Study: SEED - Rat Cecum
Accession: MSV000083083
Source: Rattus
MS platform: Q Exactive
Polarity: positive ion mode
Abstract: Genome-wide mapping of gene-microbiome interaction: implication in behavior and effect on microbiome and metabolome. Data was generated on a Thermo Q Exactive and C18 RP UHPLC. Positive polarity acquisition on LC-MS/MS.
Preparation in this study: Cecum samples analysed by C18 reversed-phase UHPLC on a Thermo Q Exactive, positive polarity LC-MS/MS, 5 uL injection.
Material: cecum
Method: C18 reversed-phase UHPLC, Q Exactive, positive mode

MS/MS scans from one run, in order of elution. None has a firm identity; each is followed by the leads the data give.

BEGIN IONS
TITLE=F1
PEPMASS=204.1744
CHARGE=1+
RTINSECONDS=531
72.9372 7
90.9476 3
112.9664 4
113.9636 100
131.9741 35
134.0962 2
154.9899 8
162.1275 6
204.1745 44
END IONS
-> Tentative composition C14H22N+. The call may need more than this one scan. Some main peaks are unassigned, so the spectrum may be mixed.

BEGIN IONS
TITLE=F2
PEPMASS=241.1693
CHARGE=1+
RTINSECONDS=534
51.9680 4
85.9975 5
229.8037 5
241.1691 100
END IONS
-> Tentative composition C16H21N2+.

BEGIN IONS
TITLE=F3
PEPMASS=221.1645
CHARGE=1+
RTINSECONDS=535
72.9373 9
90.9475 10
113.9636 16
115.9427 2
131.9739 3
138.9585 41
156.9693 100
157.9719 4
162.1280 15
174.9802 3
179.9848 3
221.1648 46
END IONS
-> Likely inorganic or metal-containing ion.

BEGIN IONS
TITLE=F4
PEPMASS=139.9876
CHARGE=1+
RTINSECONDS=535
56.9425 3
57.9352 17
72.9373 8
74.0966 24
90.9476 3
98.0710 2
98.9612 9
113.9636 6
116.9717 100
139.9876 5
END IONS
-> Likely inorganic or metal-containing ion.

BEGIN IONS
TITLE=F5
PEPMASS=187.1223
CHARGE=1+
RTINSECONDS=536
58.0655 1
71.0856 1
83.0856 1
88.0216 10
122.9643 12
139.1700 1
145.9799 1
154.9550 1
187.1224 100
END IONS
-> Fragments with one fitting formula: 83.0856 C6H11+, 71.0856 C5H11+, 58.0655 C3H8N+.

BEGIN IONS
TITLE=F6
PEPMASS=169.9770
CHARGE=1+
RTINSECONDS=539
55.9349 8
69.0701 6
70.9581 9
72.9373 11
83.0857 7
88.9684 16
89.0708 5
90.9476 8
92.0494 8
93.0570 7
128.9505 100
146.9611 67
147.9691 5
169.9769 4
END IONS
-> Likely inorganic or metal-containing ion.

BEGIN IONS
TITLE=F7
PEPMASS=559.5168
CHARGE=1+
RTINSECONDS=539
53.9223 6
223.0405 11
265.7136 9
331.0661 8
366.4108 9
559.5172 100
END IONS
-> Ion formula C34H68N2NaO2+; adduct and structure open. This ion alone may not settle the call.

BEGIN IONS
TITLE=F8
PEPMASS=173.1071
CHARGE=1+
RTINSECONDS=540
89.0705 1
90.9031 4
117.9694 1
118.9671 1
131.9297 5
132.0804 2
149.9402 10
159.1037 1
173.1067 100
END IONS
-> Likely inorganic or metal-containing ion.
